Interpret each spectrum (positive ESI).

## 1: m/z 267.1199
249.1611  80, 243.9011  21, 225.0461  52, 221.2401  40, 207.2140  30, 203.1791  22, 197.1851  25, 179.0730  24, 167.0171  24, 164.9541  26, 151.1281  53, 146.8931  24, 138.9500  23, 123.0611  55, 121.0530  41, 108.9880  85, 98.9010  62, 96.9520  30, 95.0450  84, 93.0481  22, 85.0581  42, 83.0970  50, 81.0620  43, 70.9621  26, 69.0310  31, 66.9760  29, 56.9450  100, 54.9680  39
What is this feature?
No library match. No confident formula. RT = 679 s

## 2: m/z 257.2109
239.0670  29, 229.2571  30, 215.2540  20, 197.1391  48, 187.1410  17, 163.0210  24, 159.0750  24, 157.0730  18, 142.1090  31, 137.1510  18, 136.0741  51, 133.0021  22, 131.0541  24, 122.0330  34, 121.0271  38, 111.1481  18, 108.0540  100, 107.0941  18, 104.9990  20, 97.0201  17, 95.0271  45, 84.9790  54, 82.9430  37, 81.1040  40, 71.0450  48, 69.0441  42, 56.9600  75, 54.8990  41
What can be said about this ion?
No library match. No confident formula. RT = 680 s

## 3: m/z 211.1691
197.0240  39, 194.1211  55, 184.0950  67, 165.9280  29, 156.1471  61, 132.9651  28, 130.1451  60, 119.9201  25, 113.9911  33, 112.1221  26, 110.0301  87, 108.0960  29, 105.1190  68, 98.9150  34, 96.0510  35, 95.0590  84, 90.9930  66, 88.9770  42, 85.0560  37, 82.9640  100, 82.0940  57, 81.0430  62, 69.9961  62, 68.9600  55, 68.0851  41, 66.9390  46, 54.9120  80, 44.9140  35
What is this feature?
Best ion formula, uncertain: C13H23O2+. Some main peaks are unassigned, so the spectrum may be mixed. RT = 681 s

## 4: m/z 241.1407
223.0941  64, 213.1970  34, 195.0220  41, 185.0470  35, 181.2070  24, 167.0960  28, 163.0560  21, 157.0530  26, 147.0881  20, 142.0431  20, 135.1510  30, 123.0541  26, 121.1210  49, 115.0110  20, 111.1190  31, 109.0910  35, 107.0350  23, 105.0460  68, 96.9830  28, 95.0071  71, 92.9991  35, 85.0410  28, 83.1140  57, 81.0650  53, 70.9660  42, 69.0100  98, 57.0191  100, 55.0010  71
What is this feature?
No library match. No confident formula. RT = 682 s

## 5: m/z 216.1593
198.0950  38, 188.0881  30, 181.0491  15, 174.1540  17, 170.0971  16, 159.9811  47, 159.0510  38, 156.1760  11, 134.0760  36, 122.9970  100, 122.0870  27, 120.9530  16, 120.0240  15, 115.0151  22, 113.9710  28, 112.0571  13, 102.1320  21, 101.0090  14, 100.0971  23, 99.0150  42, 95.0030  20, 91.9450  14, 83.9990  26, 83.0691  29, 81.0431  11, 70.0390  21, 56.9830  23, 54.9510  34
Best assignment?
Best ion formula, uncertain: C11H22NO3+. Some main peaks are unassigned, so the spectrum may be mixed. RT = 683 s

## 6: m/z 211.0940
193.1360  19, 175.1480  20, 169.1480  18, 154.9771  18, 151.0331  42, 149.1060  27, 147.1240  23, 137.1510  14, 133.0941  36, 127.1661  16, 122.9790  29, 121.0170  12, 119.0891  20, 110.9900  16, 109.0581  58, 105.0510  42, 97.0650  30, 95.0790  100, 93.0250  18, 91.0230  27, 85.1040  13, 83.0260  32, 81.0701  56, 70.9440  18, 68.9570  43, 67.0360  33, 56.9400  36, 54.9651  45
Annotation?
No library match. No confident formula. RT = 686 s

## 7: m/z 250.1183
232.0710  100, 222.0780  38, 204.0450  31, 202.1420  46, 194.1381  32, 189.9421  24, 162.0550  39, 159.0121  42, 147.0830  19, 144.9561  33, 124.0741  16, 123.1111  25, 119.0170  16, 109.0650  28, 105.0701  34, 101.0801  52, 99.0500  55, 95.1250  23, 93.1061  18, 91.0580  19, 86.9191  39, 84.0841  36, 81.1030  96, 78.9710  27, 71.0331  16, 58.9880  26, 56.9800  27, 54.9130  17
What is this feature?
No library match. No confident formula. RT = 689 s

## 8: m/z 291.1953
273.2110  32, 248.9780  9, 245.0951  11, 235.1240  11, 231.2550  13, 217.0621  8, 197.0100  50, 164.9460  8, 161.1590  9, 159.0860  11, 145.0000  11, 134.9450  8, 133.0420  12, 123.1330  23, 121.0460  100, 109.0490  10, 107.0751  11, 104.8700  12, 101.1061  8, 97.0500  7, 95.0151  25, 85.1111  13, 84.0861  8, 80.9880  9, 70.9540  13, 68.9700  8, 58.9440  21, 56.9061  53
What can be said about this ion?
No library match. No confident formula. RT = 691 s

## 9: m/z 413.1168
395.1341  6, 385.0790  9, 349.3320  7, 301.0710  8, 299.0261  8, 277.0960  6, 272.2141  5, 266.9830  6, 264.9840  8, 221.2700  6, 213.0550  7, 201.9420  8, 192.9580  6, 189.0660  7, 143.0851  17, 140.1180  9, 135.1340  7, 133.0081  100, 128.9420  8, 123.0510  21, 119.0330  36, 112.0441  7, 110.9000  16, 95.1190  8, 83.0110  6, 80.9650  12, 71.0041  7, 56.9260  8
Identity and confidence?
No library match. No confident formula. RT = 692 s

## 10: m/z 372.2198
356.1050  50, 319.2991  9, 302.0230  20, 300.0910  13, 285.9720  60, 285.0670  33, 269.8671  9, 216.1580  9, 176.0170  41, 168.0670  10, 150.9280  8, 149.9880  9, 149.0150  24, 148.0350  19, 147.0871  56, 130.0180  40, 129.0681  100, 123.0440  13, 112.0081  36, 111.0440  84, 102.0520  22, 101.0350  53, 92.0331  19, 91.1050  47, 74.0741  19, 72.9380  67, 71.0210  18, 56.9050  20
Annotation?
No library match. No confident formula. RT = 692 s

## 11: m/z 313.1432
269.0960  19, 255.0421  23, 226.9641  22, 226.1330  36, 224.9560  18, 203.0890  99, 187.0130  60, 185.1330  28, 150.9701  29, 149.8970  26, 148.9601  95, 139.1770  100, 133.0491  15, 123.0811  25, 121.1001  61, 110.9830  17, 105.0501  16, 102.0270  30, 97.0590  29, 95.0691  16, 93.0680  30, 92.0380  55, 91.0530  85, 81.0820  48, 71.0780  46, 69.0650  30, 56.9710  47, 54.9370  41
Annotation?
Best ion formula, uncertain: C19H21O4+. Some main peaks are unassigned, so the spectrum may be mixed. RT = 693 s

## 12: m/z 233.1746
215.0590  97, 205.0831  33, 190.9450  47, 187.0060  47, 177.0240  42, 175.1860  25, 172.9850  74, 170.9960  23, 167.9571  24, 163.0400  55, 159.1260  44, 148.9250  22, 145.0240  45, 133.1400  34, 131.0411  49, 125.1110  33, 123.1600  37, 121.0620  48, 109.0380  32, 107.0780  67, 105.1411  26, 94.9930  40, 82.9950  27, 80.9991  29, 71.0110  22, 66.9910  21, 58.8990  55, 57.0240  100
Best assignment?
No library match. No confident formula. RT = 693 s

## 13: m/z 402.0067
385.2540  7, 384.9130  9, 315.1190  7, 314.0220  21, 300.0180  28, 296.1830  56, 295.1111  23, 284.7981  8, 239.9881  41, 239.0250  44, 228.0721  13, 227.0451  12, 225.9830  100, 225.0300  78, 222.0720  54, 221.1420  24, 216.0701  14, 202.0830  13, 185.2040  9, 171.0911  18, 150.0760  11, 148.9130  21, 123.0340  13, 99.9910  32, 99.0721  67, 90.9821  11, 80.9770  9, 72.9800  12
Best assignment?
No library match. No confident formula. RT = 694 s

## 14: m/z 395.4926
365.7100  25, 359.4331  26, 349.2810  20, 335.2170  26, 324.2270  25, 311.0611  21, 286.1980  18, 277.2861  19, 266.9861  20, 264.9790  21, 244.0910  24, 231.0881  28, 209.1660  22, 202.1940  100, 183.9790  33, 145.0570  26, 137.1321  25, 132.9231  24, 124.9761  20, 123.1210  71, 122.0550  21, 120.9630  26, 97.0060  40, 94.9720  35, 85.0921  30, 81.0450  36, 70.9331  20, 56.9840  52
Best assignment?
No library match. No confident formula. RT = 694 s

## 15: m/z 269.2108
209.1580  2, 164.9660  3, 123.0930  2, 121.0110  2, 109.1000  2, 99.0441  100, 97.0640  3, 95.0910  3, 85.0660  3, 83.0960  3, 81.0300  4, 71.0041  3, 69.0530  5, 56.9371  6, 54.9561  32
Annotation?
Best ion formula, uncertain: C16H29O3+. Estimated probability 0.68. RT = 695 s.
Assigned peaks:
99.0441 C5H7O2+

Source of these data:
Sample origin: Homo sapiens
Instrument: Orbitrap Eclipse
Preparation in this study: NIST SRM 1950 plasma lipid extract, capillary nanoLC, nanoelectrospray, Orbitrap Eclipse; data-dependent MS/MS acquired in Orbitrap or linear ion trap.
Method: MS/MS in quadrupole linear ion trap
Material: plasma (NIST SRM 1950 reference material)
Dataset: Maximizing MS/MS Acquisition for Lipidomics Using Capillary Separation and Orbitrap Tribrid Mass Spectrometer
Tags: lipidomics, nanoLC, tribrid instrument
